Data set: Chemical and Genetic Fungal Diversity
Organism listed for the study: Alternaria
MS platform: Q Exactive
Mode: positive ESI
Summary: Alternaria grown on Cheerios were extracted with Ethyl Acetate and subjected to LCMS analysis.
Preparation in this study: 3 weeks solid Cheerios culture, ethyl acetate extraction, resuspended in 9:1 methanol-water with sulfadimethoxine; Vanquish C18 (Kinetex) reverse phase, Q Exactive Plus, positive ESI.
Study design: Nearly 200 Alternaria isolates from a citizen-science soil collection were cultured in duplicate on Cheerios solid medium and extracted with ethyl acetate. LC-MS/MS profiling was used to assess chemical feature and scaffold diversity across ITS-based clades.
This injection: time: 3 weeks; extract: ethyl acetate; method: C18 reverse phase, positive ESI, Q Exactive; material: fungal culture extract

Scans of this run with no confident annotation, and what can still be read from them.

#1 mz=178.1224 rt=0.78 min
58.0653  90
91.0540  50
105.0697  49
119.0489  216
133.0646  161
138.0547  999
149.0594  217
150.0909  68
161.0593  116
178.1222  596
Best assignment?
Ion formula probably C11H16NO+.

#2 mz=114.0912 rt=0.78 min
67.0542  21 (C5H7+ loss of CH5NO)
69.0335  89 (C4H5O+ loss of C2H7N)
69.0698  141 (C5H9+ loss of CH3NO)
72.9370  96
79.0541  48 (C6H7+ loss of H2O + NH3)
90.9475  59
96.0806  45 (C6H10N+ loss of H2O)
97.0647  30 (C6H9O+ loss of NH3)
108.9581  23
114.0911  999 (C6H12NO+ (precursor))
What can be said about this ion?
Ion C6H12NO+, likely [M+H]+ of C6H11NO; structure open.
Candidates for C6H11NO [M+H]+, with the chance of each: 0.25 Caprolactam, OC1=NCCCCC1; 0.05 3-iminohexan-2-one, CCCC(=N)C(C)=O; 0.70 none of these

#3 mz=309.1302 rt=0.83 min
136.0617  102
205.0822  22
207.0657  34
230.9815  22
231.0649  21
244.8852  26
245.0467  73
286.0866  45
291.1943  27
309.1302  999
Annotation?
Ion formula probably C14H22NaO6+. Another ion of the same compound would help confirm this.
